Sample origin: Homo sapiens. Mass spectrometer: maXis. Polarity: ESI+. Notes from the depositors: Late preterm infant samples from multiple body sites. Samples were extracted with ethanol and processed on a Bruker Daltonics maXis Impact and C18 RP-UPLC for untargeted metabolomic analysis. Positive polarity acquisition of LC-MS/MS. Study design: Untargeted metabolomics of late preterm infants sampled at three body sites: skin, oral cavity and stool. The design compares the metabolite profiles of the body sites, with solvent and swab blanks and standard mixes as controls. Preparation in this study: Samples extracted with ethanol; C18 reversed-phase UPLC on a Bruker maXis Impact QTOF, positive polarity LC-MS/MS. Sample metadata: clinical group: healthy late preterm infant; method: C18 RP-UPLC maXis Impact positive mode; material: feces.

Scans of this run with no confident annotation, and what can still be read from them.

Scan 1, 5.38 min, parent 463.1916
81.071 2 C6H9+
85.029 2 C4H5O2+
91.055 2 C7H7+
93.069 1
105.033 2 C7H5O+
105.070 2 C8H9+
121.100 2
126.021 2
131.087 2 C10H11+
133.100 2
135.117 3 C10H15+
145.101 3
149.058 2 C7H10NaO2+
149.133 2 C11H17+
157.101 2
159.114 2
161.132 3
163.073 2 C8H12NaO2+
165.091 2 C10H13O2+
201.163 2
233.078 3 C11H14NaO4+
243.082 9 C18H11O+
251.125 2 C12H20NaO4+
341.153 2
347.109 16 C16H20NaO7+
348.112 3
461.274 4
463.192 100 C22H32NaO9+ precursor
Result: Tentative composition C22H32NaO9+. This scan alone may not settle the call.

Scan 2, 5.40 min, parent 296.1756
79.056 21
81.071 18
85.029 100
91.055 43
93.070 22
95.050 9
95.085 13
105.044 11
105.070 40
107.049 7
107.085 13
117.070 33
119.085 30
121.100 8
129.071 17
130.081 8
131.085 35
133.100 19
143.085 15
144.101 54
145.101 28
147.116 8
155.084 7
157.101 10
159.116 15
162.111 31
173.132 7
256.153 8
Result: Fragments with one fitting formula: 93.070 C7H9+, 91.055 C7H7+, 85.029 C4H5O2+, 81.071 C6H9+, 79.056 C6H7+. Commonly read as 91.055 (benzyl or tropylium), though other structures fit.

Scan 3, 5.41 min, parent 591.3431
85.029 12 C4H5O2+
91.055 3 C7H7+
93.070 3 C7H9+
95.086 2 C7H11+
105.070 2 C8H9+
119.085 3 C9H11+
130.086 18 C6H12NO2+
131.086 4
133.100 3 C10H13+
143.084 2
144.101 16 C7H14NO2+
145.103 4
148.095 2
180.101 9
183.066 3 C9H11O4+
204.122 3 C9H18NO4+
243.143 3 C13H23O2S+
274.110 4
301.152 6
303.171 4 C17H23N2O3+
343.162 4
388.226 3
411.252 7
456.312 3
470.318 3
504.310 3 C32H42NO4+
530.330 3 C31H48NO4S+
591.344 100 C32H51N2O6S+ precursor
Result: Tentative composition C32H51N2O6S+. This scan alone may not settle the call.

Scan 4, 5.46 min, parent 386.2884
67.056 2 C5H7+
69.071 1
81.071 11 C6H9+
82.076 2
83.087 6 C6H11+
85.029 10 C4H5O2+
93.069 1
95.086 52 C7H11+
96.090 2
97.100 9 C7H13+
105.036 2
107.085 1
109.101 52 C8H13+
110.104 4
123.116 13 C9H15+
124.119 2
144.101 14 C7H14NO2+
145.049 3 C6H9O4+
145.098 2
149.060 2
159.116 1
165.163 25 C12H21+
166.167 2
183.173 27 C12H23O+
184.177 4
207.168 2
327.215 7 C18H31O5+
386.288 100 C21H40NO5+ precursor
Result: Likely formula C21H39NO5 ([M+H]+, ion C21H40NO5+).

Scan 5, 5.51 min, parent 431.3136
105.070 4
107.086 6 C8H11+
121.100 4
131.084 4
133.064 100 C9H9O+
133.098 4
134.068 9
135.116 3
145.101 11 C11H13+
147.116 5 C11H15+
159.115 10
161.133 3
171.115 5
173.131 5
185.130 4
199.147 5
213.162 6
215.179 5 C16H23+
227.175 7
239.176 6
241.193 4
253.193 3
254.197 3
255.208 6
297.133 4
367.297 12
413.301 45
414.305 12
Result: Tentative composition C27H43O4+. This scan alone may not settle the call.

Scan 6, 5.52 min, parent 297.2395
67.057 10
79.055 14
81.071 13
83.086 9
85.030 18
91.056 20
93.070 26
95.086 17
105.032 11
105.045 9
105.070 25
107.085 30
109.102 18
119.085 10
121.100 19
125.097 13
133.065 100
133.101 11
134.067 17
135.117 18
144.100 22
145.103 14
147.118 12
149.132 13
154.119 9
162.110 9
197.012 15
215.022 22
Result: Fragments with one fitting formula: 109.102 C8H13+, 95.086 C7H11+, 85.030 C4H5O2+, 83.086 C6H11+, 81.071 C6H9+, 79.055 C6H7+.

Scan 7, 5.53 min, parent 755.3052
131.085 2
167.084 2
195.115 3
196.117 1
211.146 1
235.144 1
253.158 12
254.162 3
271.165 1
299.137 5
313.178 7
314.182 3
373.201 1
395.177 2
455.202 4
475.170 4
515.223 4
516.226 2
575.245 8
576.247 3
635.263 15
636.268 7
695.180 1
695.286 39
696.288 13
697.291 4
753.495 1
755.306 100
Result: Mass differences fit C2H4O2 to 695.286, C6H12O6 to 575.245. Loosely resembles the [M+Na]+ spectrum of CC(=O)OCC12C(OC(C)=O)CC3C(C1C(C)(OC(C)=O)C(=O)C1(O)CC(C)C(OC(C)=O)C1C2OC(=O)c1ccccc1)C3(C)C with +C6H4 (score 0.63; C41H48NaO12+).

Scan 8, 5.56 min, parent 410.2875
67.056 5 C5H7+
79.056 6 C6H7+
81.071 6 C6H9+
85.028 12 C4H5O2+
91.054 10 C7H7+
93.071 7 C7H9+
95.085 10 C7H11+
97.101 3 C7H13+
105.069 5 C8H9+
107.085 7 C8H11+
109.101 28 C8H13+
119.085 26 C9H11+
121.100 12 C9H13+
123.115 6
125.093 5
133.100 32 C10H13+
134.102 5
135.115 6
144.101 15 C7H14NO2+
147.116 12 C11H15+
159.116 4 C12H15+
163.146 8
189.162 39
190.166 4
207.172 15
351.215 4 C20H31O5+
408.175 5
410.288 100 C23H40NO5+ precursor
Result: Likely formula C23H39NO5 ([M+H]+, ion C23H40NO5+).

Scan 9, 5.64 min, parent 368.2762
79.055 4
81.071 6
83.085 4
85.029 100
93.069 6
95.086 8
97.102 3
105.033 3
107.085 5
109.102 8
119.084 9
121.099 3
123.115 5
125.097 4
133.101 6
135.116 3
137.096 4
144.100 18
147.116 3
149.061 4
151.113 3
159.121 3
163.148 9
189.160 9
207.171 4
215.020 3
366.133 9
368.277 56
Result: Fragments with one fitting formula: 109.102 C8H13+, 95.086 C7H11+, 85.029 C4H5O2+, 81.071 C6H9+.

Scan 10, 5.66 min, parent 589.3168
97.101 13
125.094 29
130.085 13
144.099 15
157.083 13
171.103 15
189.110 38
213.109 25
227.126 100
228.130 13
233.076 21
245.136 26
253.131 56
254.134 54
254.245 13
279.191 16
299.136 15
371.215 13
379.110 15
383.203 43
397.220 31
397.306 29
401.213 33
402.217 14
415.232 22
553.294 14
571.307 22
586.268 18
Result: Mass differences fit H2O to 571.307, 2 H2O to 553.294. Fragments with one fitting formula: 97.101 C7H13+.

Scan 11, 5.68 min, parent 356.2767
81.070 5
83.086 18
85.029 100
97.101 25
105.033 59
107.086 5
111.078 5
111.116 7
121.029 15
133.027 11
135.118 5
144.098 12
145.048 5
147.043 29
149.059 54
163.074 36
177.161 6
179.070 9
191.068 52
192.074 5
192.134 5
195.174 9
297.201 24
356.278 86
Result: Mass differences fit C3H9N to 297.201. Fragments with one fitting formula: 111.116 C8H15+, 97.101 C7H13+, 83.086 C6H11+.

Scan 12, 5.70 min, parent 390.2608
79.056 9 C6H7+
85.029 100 C4H5O2+
86.032 3
91.055 10 C7H7+
93.069 5 C7H9+
95.085 6 C7H11+
105.034 5 C7H5O+
105.070 9 C8H9+
107.087 3
117.070 12 C9H9+
119.086 9 C9H11+
129.073 4
131.084 9
133.064 4 C9H9O+
133.099 5
135.118 5 C10H15+
141.069 4
144.101 15
145.063 5
145.101 10 C11H13+
147.116 6 C11H15+
159.116 7 C12H15+
161.132 3
183.062 14
331.189 13 C20H27O4+
332.188 4
388.302 5
390.259 24
Result: Tentative composition C23H36NO4+.

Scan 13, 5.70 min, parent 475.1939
93.071 3
105.033 25 C7H5O+
106.039 2
131.084 3
133.100 2
145.100 3
147.117 3
149.021 18
149.059 100 C9H9O2+
150.026 3
150.063 4
159.066 3
161.034 5
163.074 41
165.089 2
193.049 3
193.083 5
223.091 3
233.075 3
257.098 5 C19H13O+
261.109 4
262.111 2
355.165 10
356.168 3
361.126 6 C19H21O7+
415.181 8 C23H27O7+
473.302 4
475.200 14 C25H31O9+ precursor
Result: Likely formula C25H30O9 ([M+H]+, ion C25H31O9+). Another ion of the same compound would help confirm this.

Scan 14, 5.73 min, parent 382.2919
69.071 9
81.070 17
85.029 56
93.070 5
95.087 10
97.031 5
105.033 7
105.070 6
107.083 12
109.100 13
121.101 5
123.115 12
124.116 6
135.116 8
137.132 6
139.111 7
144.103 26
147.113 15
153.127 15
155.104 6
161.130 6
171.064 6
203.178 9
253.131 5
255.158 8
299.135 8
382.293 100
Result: Fragments with one fitting formula: 95.087 C7H11+, 85.029 C4H5O2+, 81.070 C6H9+, 69.071 C5H9+.

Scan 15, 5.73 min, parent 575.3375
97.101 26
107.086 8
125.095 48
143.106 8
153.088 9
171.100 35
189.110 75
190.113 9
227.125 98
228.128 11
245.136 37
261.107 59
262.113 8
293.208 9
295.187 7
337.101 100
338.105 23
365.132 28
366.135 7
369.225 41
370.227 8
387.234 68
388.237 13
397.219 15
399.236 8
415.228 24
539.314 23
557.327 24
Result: Mass differences fit H2O to 557.327, 2 H2O to 539.314. Fragments with one fitting formula: 97.101 C7H13+.

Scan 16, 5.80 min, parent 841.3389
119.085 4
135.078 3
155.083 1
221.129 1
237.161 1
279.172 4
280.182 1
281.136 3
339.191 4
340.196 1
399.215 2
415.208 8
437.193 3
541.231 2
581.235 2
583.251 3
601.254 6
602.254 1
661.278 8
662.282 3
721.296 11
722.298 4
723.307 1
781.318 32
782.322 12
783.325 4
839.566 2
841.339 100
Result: Mass differences fit C2H4O2 to 781.318, C6H12O6 to 661.278.

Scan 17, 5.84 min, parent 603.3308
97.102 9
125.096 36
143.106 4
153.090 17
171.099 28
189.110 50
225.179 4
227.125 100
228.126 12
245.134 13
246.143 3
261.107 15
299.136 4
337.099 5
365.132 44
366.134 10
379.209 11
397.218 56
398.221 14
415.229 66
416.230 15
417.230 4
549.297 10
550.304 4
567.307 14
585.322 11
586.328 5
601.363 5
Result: Tentative composition C30H49O12+. What was isolated is the M+2 isotope of that ion.

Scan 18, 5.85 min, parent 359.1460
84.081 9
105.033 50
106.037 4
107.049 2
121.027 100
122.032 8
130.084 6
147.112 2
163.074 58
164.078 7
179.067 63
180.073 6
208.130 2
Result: Fragments with one fitting formula: 84.081 C5H10N+.

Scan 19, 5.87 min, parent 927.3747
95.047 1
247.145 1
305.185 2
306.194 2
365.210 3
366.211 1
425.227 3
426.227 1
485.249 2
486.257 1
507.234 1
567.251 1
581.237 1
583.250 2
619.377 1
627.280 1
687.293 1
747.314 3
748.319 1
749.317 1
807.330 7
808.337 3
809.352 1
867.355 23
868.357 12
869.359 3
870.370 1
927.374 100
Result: Mass differences fit C2H4O2 to 867.355, C6H12O6 to 747.314.
